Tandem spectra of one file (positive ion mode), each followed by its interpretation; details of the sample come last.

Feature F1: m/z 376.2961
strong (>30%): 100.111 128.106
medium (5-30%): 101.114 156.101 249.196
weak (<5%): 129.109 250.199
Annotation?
Likely formula C22H37N3O2 ([M+H]+, ion C22H38N3O2+). Estimated probability 0.89. RT 417 s.
Peak formulas, by exact mass: 100.111 = C6H14N+; 128.106 = C7H14NO+; 156.101 = C8H14NO2+; 249.196 = C15H25N2O+
Ranked candidates for C22H37N3O2 [M+H]+: CNC(CC(C)C)C(=O)N(C)C(CC(C)C)C(=O)NCCc1ccccc1 (in silico): 0.15; none of these: 0.85

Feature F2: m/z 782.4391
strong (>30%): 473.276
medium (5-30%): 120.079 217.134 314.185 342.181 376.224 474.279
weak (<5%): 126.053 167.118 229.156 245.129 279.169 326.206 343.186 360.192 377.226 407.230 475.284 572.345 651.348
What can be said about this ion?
Ion formula probably C40H60N7O9+. Estimated probability 0.68. RT 419 s.
Peak formulas, by exact mass: 120.079 = C8H10N+; 126.053 = C6H8NO2+; 217.134 = C13H17N2O+; 279.169 = C15H23N2O3+; 314.185 = C18H24N3O2+

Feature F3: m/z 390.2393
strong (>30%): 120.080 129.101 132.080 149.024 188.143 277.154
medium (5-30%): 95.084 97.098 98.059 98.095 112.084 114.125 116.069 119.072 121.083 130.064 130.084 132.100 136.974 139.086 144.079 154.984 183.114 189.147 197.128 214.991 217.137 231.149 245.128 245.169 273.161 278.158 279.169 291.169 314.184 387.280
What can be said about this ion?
Ion formula probably C21H32N3O4+. This scan alone may not settle the call. Estimated probability 0.74. RT 420 s.
Peak formulas, by exact mass: 95.084 = C7H11+; 98.059 = C5H8NO+; 98.095 = C6H12N+; 116.069 = C5H10NO2+; 119.072 = C8H9N+•; 120.080 = C8H10N+; 130.064 = C9H8N+; 132.080 = C9H10N+; 139.086 = C7H11N2O+; 144.079 = C10H10N+; 188.143 = C13H18N+; 197.128 = C10H17N2O2+; 231.149 = C14H19N2O+; 245.128 = C14H17N2O2+; 277.154 = C15H21N2O3+; 279.169 = C15H23N2O3+; 291.169 = C16H23N2O3+ loss of C5H9NO; 314.184 = C18H24N3O2+ loss of C3H8O2

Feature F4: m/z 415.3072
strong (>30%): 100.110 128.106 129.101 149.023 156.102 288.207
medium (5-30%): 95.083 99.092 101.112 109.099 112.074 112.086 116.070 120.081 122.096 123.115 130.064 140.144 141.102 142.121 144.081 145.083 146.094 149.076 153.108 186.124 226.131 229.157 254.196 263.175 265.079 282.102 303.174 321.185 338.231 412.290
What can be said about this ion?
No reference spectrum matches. No formula scored well. By mass alone: 156.102 C8H14NO2+, 144.081 C10H10N+, 141.102 C7H13N2O+, 130.064 C9H8N+, 122.096 C8H12N+, 120.081 C8H10N+, 116.070 C5H10NO2+, 100.110 C6H14N+, 99.092 C5H11N2+. Commonly read as 120.081 (phenylalanine immonium), though other structures fit. RT 420 s.

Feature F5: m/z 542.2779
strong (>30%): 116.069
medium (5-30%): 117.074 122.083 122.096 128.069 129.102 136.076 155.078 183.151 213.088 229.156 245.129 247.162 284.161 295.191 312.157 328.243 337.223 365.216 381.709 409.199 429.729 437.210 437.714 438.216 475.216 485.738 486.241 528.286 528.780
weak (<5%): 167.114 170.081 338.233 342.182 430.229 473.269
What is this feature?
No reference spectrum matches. No formula scored well. By mass alone: 136.076 C8H10NO+, 122.096 C8H12N+, 116.069 C5H10NO2+. Commonly read as 136.076 (tyrosine immonium), though other structures fit. RT 431 s.

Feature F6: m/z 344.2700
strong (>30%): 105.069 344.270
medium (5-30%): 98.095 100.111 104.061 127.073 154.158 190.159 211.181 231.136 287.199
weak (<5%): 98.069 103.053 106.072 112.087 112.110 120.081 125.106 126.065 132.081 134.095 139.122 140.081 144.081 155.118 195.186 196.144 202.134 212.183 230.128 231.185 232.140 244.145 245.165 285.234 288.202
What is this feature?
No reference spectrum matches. Candidate ion formulas, none certain: C21H34N3O+ (83% of fragment height). By mass alone: 155.118 C8H15N2O+, 154.158 C10H20N+, 139.122 C8H15N2+, 134.095 C9H12N+, 125.106 C7H13N2+, 105.069 C8H9+, 100.111 C6H14N+, 98.095 C6H12N+. RT 433 s.

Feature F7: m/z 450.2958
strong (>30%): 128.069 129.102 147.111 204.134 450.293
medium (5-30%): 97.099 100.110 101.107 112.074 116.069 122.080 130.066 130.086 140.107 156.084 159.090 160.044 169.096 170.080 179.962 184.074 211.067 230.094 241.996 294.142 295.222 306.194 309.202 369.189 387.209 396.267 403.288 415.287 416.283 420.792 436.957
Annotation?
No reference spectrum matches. Candidate ion formulas, none certain: C24H40N3O5+ (75% of fragment height). By mass alone: 159.090 C10H11N2+, 147.111 C6H15N2O2+, 140.107 C8H14NO+, 122.080 C4H12NO3+, 116.069 C5H10NO2+, 101.107 C5H13N2+. Commonly read as 159.090 (tryptophan immonium), though other structures fit. RT 436 s.

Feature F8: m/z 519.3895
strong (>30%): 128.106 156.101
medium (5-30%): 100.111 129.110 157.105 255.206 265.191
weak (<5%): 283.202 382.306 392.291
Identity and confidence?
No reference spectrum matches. Candidate ion formulas, none certain: C29H51N4O4+ (81% of fragment height). By mass alone: 156.101 C8H14NO2+, 100.111 C6H14N+. RT 438 s.

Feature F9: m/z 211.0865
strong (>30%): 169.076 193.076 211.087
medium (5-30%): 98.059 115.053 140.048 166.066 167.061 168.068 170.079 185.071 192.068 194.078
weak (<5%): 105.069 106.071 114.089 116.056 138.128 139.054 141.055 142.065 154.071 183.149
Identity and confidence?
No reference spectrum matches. No formula scored well. Neutral losses: C2H2O to 169.076. By mass alone: 115.053 C9H7+. RT 438 s.

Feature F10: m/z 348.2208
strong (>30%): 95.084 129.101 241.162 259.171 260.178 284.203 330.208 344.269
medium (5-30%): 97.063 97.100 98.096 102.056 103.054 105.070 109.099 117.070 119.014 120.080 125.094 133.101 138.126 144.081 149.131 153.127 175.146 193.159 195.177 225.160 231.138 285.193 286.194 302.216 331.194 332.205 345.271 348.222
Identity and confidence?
Likely formula C17H33NO4S ([M+H]+, ion C17H34NO4S+). This scan alone may not settle the call. Estimated probability 0.84. RT 439 s.
Peak formulas, by exact mass: 95.084 = C7H11+; 97.063 = C6H9O+; 97.100 = C7H13+; 98.096 = C6H12N+; 103.054 = C8H7+; 105.070 = C8H9+; 117.070 = C9H9+; 120.080 = C8H10N+; 133.101 = C10H13+; 138.126 = C9H16N+; 149.131 = C11H17+; 153.127 = C10H17O+; 175.146 = C13H19+; 193.159 = C13H21O+; 231.138 = C12H23O2S+; 241.162 = C14H25OS+; 259.171 = C14H27O2S+ loss of C3H7NO2; 284.203 = C16H30NOS+ loss of CH2O2 + H2O; 330.208 = C17H32NO3S+ loss of H2O; 348.222 = C17H34NO4S+ (precursor)
Ranked candidates for C17H33NO4S [M+H]+: NC(CCSCCCCCCCCCCCCC(=O)O)C(=O)O (in silico): 0.16; none of these: 0.84

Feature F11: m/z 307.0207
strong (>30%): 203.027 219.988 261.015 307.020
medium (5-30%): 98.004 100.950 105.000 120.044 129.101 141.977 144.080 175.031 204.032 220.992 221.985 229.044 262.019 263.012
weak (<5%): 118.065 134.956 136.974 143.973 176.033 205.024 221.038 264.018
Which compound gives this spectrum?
Tentatively O=C(O)C1CSC(c2csc(-c3ccccc3O)n2)=N1 (C13H10N2O3S2, [M+H]+). Likely class: Carboxylic acids and derivatives. Estimated probability 0.70. RT 444 s.
Peak formulas, by exact mass: 98.004 = C4H4NS+; 100.950 = C3HS2+; 105.000 = C3H5O2S+; 120.044 = C7H6NO+; 141.977 = C5H4NS2+; 144.080 = C10H10N+; 175.031 = C9H7N2S+; 203.027 = C10H7N2OS+; 219.988 = C10H6NOS2+ loss of C3H5NO2; 261.015 = C12H9N2OS2+ loss of CH2O2; 307.020 = C13H11N2O3S2+ (precursor)
Ranked candidates for C13H10N2O3S2 [M+H]+: O=C(O)C1CSC(c2csc(-c3ccccc3O)n2)=N1: 0.70; none of these: 0.30

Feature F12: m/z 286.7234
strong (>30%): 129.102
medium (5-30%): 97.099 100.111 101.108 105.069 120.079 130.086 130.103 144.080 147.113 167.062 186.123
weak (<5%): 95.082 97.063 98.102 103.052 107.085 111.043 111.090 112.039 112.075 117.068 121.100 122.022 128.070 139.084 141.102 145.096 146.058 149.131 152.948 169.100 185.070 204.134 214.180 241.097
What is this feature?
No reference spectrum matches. No formula scored well. RT 447 s.

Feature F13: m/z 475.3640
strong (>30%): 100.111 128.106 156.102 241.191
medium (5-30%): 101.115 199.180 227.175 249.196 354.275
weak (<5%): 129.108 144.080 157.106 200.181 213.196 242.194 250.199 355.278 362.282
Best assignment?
Tentatively CNC(C(=O)N(C)C(C(=O)N(C)C(CC(C)C)C(=O)NCCc1ccccc1)C(C)C)C(C)C or a related isomer (C27H46N4O3, [M+H]+). Likely class: Carboxylic acids and derivatives. Estimated probability 0.51. RT 448 s.
Peak formulas, by exact mass: 100.111 = C6H14N+; 128.106 = C7H14NO+; 156.102 = C8H14NO2+; 199.180 = C11H23N2O+; 227.175 = C12H23N2O2+; 241.191 = C13H25N2O2+; 249.196 = C15H25N2O+

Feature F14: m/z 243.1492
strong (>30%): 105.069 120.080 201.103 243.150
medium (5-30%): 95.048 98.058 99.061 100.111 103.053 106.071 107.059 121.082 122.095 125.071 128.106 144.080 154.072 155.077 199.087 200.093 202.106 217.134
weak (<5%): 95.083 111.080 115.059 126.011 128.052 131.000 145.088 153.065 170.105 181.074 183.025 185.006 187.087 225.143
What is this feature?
Likely formula C15H18N2O ([M+H]+, ion C15H19N2O+). Estimated probability 0.80. RT 449 s.
Peak formulas, by exact mass: 95.048 = C6H7O+; 98.058 = C5H8NO+; 100.111 = C6H14N+; 103.053 = C8H7+; 105.069 = C8H9+; 107.059 = C6H7N2+; 111.080 = C7H11O+; 120.080 = C8H10N+; 122.095 = C8H12N+; 125.071 = C6H9N2O+; 128.106 = C7H14NO+; 144.080 = C10H10N+ loss of C5H9NO; 181.074 = C12H9N2+ loss of C3H10O; 200.093 = C12H12N2O+•; 243.150 = C15H19N2O+ (precursor)

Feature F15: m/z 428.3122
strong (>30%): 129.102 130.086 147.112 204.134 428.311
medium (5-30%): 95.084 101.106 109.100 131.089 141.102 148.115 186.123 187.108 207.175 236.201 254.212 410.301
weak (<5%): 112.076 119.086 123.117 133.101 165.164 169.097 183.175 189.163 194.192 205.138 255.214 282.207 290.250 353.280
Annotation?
Ion formula probably C22H42N3O5+. Estimated probability 0.51. RT 452 s.
Peak formulas, by exact mass: 95.084 = C7H11+; 101.106 = C5H13N2+; 109.100 = C8H13+; 130.086 = C6H12NO2+; 141.102 = C7H13N2O+; 147.112 = C6H15N2O2+; 165.164 = C12H21+; 169.097 = C8H13N2O2+; 186.123 = C8H16N3O2+; 189.163 = C14H21+; 236.201 = C15H26NO+; 410.301 = C22H40N3O4+ loss of H2O; 428.311 = C22H42N3O5+ (precursor)
Ranked candidates for C22H41N3O5 [M+H]+: CCCCC=CCCCCCC(O)CC(=O)NCC(=O)NC(CCCCN)C(=O)O (in silico): 0.18; none of these: 0.82

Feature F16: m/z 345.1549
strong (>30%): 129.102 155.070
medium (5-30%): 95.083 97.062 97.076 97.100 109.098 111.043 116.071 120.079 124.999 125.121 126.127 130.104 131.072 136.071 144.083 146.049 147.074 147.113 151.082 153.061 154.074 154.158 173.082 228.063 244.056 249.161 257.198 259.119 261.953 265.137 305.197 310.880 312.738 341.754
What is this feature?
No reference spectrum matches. No formula scored well. By mass alone: 155.070 C8H11O3+, 154.158 C10H20N+, 126.127 C8H16N+, 116.071 C5H10NO2+, 97.100 C7H13+, 97.076 C5H9N2+. RT 453 s.

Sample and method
Sample origin: Photorhabdus or Xenorhabdus
Instrument: impact
Preparation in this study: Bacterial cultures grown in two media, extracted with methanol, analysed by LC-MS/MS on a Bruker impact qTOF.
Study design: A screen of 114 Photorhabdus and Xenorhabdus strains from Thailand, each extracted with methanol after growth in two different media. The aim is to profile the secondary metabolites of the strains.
Method: Bruker impact qTOF LC-MS/MS
Extract: methanol
Material: bacterial culture extract
Dataset: PhotoXeno Thai screen
Keywords: Thailand, Bacteria, Xenorhabdus, Photorhabdus
MassIVE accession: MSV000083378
